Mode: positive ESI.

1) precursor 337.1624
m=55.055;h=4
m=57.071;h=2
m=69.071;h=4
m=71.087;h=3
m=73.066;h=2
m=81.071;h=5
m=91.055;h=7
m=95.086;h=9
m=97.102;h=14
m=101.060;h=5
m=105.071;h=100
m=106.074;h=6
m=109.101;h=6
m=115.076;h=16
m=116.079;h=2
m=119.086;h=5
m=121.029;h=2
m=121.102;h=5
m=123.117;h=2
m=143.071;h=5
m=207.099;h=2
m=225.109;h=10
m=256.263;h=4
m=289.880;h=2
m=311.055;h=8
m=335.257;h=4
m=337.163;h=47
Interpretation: Tentative composition C16H26NaO6+. This scan alone may not settle the call. Estimated probability 0.72. Retention 13.1 min.
Peak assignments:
- m/z 55.055 C4H7+
- m/z 69.071 C5H9+
- m/z 81.071 C6H9+
- m/z 91.055 C7H7+
- m/z 95.086 C7H11+
- m/z 97.102 C7H13+
- m/z 101.060 C5H9O2+
- m/z 105.071 C8H9+
- m/z 109.101 C8H13+
- m/z 115.076 C6H11O2+
- m/z 119.086 C9H11+
- m/z 121.102 C9H13+
- m/z 225.109 C10H18NaO4+
- m/z 337.163 C16H26NaO6+ precursor

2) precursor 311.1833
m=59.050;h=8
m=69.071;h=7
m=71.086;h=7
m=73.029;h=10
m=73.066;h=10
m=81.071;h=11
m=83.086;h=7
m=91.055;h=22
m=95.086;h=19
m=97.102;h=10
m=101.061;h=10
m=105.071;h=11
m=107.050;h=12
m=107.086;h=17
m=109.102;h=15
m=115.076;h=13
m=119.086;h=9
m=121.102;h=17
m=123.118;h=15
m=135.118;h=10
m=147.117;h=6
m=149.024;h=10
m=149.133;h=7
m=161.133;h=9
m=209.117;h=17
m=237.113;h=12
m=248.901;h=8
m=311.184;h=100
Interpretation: Low-mass fragments fit 161.133 C12H17+, 149.133 C11H17+, 147.117 C11H15+, 135.118 C10H15+, 123.118 C9H15+, 121.102 C9H13+, 119.086 C9H11+, 109.102 C8H13+, 107.086 C8H11+, 105.071 C8H9+, 101.061 C5H9O2+, 97.102 C7H13+, 95.086 C7H11+, 91.055 C7H7+, 83.086 C6H11+, 81.071 C6H9+, 73.066 C4H9O+, 73.029 C3H5O2+, 71.086 C5H11+, 69.071 C5H9+, 59.050 C3H7O+. Formula candidates: C17H27O5+ 0.43. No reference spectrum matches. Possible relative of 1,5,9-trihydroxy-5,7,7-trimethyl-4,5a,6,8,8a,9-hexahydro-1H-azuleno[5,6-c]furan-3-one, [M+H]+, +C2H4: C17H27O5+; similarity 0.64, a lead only. Retention 13.1 min.

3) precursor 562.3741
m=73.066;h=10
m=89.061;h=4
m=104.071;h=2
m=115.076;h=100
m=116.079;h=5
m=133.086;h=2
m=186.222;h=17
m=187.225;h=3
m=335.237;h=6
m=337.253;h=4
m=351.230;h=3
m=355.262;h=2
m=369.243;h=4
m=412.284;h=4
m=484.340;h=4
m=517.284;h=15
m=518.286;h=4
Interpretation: Low-mass fragments fit 73.066 C4H9O+. Formula candidates: C32H52NO7+ 0.24. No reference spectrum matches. Retention 13.0 min.

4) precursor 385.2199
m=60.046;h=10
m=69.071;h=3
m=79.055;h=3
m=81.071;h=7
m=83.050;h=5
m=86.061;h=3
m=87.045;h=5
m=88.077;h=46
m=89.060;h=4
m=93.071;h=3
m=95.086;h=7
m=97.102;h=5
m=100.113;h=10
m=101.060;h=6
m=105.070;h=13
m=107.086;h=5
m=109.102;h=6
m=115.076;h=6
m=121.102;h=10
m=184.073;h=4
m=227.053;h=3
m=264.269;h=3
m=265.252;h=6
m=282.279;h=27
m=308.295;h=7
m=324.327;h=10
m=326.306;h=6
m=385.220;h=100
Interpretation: Low-mass fragments fit 121.102 C9H13+, 109.102 C8H13+, 107.086 C8H11+, 105.070 C8H9+, 100.113 C6H14N+, 97.102 C7H13+, 95.086 C7H11+, 93.071 C7H9+, 89.060 C4H9O2+, 88.077 C4H10NO+, 87.045 C4H7O2+, 86.061 C4H8NO+, 83.050 C5H7O+, 81.071 C6H9+, 79.055 C6H7+, 69.071 C5H9+, 60.046 C2H6NO+. Formula: undetermined. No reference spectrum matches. Retention 13.2 min.

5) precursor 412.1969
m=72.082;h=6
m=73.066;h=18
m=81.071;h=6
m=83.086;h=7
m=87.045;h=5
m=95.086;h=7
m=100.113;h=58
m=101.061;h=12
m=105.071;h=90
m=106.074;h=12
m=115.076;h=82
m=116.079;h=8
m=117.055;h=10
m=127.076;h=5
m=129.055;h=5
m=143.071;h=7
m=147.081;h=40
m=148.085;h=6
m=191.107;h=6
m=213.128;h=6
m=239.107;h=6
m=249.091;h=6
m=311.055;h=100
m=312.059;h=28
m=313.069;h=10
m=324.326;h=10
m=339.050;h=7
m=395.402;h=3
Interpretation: Tentative composition C20H30NO8+. The call may need more than this one scan. Estimated probability 0.60. Retention 13.1 min.
Peak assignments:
- m/z 73.066 C4H9O+
- m/z 81.071 C6H9+
- m/z 83.086 C6H11+
- m/z 87.045 C4H7O2+
- m/z 95.086 C7H11+
- m/z 101.061 C5H9O2+
- m/z 105.071 C8H9+
- m/z 115.076 C6H11O2+
- m/z 117.055 C5H9O3+
- m/z 127.076 C7H11O2+
- m/z 129.055 C6H9O3+
- m/z 147.081 C10H11O+
- m/z 191.107 C12H15O2+
- m/z 213.128 C15H17O+
- m/z 249.091 C17H13O2+

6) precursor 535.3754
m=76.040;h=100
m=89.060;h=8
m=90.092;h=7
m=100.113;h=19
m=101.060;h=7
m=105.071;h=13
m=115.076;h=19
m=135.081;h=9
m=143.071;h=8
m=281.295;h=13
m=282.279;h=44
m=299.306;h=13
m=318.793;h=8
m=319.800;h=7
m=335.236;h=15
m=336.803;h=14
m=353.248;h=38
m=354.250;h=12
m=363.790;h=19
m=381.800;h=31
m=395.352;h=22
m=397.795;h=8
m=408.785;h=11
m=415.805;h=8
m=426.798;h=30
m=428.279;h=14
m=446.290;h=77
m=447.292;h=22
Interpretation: Tentative composition C30H51N2O6+. Estimated probability 0.53. Retention 12.9 min.
Peak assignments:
- m/z 76.040 C2H6NO2+
- m/z 90.092 C4H12NO+
- m/z 100.113 C6H14N+
- m/z 101.060 C5H9O2+
- m/z 105.071 C8H9+
- m/z 115.076 C6H11O2+
- m/z 135.081 C9H11O+
- m/z 281.295 C18H37N2+
- m/z 282.279 C18H36NO+
- m/z 299.306 C18H39N2O+
- m/z 335.236 C19H31N2O3+
- m/z 395.352 C25H47O3+
- m/z 446.290 C26H40NO5+ (loss of C4H11NO)

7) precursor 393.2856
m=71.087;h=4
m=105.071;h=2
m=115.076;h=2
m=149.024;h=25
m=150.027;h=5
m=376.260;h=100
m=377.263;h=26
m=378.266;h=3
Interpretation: Tentative composition C21H37N4O3+. Estimated probability 0.64. Retention 13.0 min.
Structure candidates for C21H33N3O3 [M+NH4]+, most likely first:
- CC(C)(C)C(=O)Nc1cc(NC(=O)C(C)(C)C)cc(NC(=O)C(C)(C)C)c1, p=25%
- other, p=75%
Peak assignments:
- m/z 71.087 C5H11+
- m/z 149.024 C8H5O3+
- m/z 376.260 C21H34N3O3+ (loss of NH3)

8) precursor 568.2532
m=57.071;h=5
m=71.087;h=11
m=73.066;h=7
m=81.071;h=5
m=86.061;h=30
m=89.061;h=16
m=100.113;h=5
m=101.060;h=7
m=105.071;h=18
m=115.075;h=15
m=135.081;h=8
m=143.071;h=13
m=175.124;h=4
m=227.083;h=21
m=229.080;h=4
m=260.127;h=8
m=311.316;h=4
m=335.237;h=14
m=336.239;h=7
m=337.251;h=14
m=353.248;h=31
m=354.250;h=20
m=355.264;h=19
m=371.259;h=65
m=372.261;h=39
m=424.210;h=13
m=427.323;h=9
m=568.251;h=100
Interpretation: Low-mass fragments fit 105.071 C8H9+, 100.113 C6H14N+, 89.061 C4H9O2+, 86.061 C4H8NO+, 81.071 C6H9+, 73.066 C4H9O+, 71.087 C5H11+, 57.071 C4H9+. Formula: undetermined. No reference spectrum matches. Retention 12.8 min.

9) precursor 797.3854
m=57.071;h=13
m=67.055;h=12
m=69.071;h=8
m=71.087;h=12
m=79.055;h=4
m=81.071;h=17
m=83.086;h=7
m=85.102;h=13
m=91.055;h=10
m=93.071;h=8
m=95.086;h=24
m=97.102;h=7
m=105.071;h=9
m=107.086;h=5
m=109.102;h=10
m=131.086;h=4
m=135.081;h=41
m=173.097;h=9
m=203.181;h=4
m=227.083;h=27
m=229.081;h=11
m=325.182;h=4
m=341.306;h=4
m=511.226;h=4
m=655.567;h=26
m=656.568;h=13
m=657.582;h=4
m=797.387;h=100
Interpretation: Low-mass fragments fit 131.086 C10H11+, 109.102 C8H13+, 107.086 C8H11+, 105.071 C8H9+, 97.102 C7H13+, 95.086 C7H11+, 93.071 C7H9+, 91.055 C7H7+, 85.102 C6H13+, 83.086 C6H11+, 81.071 C6H9+, 79.055 C6H7+, 71.087 C5H11+, 69.071 C5H9+, 67.055 C5H7+, 57.071 C4H9+. Formula: undetermined. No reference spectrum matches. Retention 13.0 min.

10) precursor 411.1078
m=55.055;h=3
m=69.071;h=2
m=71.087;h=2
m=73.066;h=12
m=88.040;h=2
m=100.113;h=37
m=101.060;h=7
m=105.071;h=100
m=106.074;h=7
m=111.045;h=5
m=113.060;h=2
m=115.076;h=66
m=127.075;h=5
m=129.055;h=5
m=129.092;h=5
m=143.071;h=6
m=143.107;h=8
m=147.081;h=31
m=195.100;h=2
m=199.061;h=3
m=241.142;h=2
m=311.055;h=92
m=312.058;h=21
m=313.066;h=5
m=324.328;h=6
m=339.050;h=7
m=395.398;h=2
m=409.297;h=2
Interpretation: Low-mass fragments fit 105.071 C8H9+, 100.113 C6H14N+, 73.066 C4H9O+. Formula candidates: C19H19F3N2O3P+ 0.24. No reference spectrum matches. Retention 13.1 min.

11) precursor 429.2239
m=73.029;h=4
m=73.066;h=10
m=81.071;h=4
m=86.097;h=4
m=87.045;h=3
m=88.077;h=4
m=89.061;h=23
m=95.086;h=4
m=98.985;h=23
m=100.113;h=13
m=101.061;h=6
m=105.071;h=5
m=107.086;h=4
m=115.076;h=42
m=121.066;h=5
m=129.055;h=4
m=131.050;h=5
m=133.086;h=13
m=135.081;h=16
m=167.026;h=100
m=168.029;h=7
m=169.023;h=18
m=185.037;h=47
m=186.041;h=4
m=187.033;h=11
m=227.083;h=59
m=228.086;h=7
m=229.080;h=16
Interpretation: Low-mass fragments fit 101.061 C5H9O2+, 100.113 C6H14N+, 89.061 C4H9O2+, 73.066 C4H9O+. Formula: undetermined. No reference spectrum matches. Retention 12.8 min.

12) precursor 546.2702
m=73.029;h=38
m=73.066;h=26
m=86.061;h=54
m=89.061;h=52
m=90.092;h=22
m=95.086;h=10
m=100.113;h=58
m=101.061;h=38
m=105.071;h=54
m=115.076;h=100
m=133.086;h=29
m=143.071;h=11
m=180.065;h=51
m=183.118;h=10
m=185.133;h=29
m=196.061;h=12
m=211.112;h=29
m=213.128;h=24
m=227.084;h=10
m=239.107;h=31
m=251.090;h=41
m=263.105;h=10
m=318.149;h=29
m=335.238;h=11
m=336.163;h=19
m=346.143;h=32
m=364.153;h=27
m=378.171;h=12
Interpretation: C29H40NO9+; most likely C29H39NO9 as [M+H]+. No structure assigned. Estimated probability 0.75. Retention 13.0 min.
Peak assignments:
- m/z 73.029 C3H5O2+
- m/z 73.066 C4H9O+
- m/z 86.061 C4H8NO+
- m/z 89.061 C4H9O2+
- m/z 90.092 C4H12NO+
- m/z 95.086 C7H11+
- m/z 100.113 C6H14N+
- m/z 101.061 C5H9O2+
- m/z 105.071 C8H9+
- m/z 115.076 C6H11O2+
- m/z 133.086 C6H13O3+
- m/z 180.065 C9H10NO3+
- m/z 183.118 C14H15+
- m/z 185.133 C14H17+
- m/z 196.061 C9H10NO4+
- m/z 211.112 C15H15O+
- m/z 213.128 C15H17O+
- m/z 239.107 C16H15O2+
- m/z 318.149 C18H22O5+•
- m/z 335.238 C24H31O+
- m/z 336.163 C21H22NO3+
- m/z 346.143 C19H22O6+•
- m/z 364.153 C19H24O7+•
- m/z 378.171 C20H26O7+•

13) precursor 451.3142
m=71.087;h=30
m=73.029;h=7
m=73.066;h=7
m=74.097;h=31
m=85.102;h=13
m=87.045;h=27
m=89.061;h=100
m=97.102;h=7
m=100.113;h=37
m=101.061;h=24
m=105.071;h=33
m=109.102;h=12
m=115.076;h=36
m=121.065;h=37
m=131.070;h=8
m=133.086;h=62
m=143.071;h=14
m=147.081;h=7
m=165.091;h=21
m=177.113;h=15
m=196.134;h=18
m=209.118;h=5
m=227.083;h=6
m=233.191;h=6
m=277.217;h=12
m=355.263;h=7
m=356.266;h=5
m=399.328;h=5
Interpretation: Low-mass fragments fit 109.102 C8H13+, 105.071 C8H9+, 101.061 C5H9O2+, 100.113 C6H14N+, 97.102 C7H13+, 89.061 C4H9O2+, 87.045 C4H7O2+, 85.102 C6H13+, 74.097 C4H12N+, 73.066 C4H9O+, 73.029 C3H5O2+, 71.087 C5H11+. Formula candidates: C25H43N2O5+ 0.13. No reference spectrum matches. Retention 13.1 min.

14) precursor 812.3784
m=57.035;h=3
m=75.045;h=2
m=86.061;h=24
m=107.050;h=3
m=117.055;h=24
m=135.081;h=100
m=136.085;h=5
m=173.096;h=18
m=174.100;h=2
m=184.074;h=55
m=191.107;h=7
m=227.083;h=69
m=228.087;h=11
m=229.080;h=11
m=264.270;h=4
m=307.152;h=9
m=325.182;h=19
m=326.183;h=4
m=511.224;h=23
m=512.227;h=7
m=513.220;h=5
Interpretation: Low-mass fragments fit 117.055 C5H9O3+, 86.061 C4H8NO+. Formula: undetermined. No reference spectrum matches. Retention 13.2 min.

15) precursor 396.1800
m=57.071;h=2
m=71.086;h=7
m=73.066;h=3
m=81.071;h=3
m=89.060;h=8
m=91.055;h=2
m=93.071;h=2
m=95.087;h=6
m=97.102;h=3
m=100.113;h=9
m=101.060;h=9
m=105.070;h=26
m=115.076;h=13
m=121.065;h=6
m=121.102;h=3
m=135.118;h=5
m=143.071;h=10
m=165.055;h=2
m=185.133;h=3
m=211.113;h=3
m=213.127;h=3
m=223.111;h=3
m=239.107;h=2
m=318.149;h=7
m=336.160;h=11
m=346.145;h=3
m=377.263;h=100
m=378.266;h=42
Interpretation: Tentative composition C23H26NO5+. Some main peaks are unassigned, so the spectrum may be mixed. Retention 13.0 min.

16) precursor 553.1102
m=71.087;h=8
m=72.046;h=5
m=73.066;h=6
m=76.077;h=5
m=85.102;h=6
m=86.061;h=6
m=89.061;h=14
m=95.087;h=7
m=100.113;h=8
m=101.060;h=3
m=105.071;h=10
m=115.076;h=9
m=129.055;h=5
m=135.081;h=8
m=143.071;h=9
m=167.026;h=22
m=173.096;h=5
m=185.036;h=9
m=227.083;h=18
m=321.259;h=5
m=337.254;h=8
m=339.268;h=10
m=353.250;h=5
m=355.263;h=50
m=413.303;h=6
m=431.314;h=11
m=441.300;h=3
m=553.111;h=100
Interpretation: Low-mass fragments fit 105.071 C8H9+, 101.060 C5H9O2+, 100.113 C6H14N+, 95.087 C7H11+, 89.061 C4H9O2+, 86.061 C4H8NO+, 85.102 C6H13+, 76.077 C3H10NO+, 73.066 C4H9O+, 72.046 C3H6NO+, 71.087 C5H11+. Formula: undetermined. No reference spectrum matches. Retention 13.0 min.

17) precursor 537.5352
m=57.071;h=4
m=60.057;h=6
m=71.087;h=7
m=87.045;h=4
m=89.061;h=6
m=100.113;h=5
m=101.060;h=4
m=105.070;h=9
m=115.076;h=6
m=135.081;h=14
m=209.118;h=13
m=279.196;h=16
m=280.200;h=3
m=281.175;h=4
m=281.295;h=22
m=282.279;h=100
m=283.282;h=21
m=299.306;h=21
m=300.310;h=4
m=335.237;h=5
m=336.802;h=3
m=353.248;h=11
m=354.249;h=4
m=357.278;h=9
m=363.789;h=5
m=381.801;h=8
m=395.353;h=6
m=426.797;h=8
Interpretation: C34H69N2O2+; most likely C34H68N2O2 as [M+H]+. No structure assigned. Estimated probability 0.77. Retention 13.0 min.
Structure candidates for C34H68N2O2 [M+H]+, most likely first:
- N-[2-(hexadecanoylamino)ethyl]hexadecanamide, CCCCCCCCCCCCCCCC(=O)NCCNC(=O)CCCCCCCCCCCCCCC, p=37%
- 2-hexyl-N-[2-(2-hexyldecanoylamino)ethyl]decanamide, CCCCCCCCC(CCCCCC)C(=O)NCCNC(=O)C(CCCCCC)CCCCCCCC, p=9%
- other, p=54%
Peak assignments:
- m/z 71.087 C5H11+
- m/z 100.113 C6H14N+
- m/z 101.060 C5H9O2+
- m/z 105.070 C8H9+
- m/z 115.076 C6H11O2+
- m/z 135.081 C9H11O+
- m/z 281.295 C18H37N2+
- m/z 282.279 C18H36NO+
- m/z 299.306 C18H39N2O+

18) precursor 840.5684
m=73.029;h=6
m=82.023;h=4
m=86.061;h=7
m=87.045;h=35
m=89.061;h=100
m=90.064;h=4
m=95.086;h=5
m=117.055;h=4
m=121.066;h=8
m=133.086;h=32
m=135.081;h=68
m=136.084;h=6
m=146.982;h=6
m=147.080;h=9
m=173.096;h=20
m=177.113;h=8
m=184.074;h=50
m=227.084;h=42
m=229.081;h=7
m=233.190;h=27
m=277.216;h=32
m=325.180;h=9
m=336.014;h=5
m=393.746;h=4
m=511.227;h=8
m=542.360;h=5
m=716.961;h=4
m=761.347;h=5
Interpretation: Low-mass fragments fit 121.066 C8H9O+, 89.061 C4H9O2+, 87.045 C4H7O2+, 86.061 C4H8NO+, 73.029 C3H5O2+. Formula: undetermined. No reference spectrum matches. Retention 13.2 min.

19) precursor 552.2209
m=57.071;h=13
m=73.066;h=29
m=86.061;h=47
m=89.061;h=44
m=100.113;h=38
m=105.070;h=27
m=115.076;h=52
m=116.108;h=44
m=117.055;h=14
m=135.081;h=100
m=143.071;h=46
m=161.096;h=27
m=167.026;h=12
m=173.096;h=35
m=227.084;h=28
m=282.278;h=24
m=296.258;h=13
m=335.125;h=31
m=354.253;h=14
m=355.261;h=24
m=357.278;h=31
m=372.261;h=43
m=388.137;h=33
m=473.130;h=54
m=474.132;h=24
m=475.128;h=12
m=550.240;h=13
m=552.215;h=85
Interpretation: Low-mass fragments fit 117.055 C5H9O3+, 116.108 C6H14NO+, 105.070 C8H9+, 100.113 C6H14N+, 89.061 C4H9O2+, 86.061 C4H8NO+, 73.066 C4H9O+, 57.071 C4H9+. Formula: undetermined. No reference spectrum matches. Retention 13.2 min.

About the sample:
Source: Fusarium fujikuroi
Mass spectrometer: Q Exactive
Treatment: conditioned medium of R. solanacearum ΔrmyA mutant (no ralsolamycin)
Material: culture extract
Medium: high-nitrogen ICI medium (60 mM NH4NO3)
Study: Fusarium
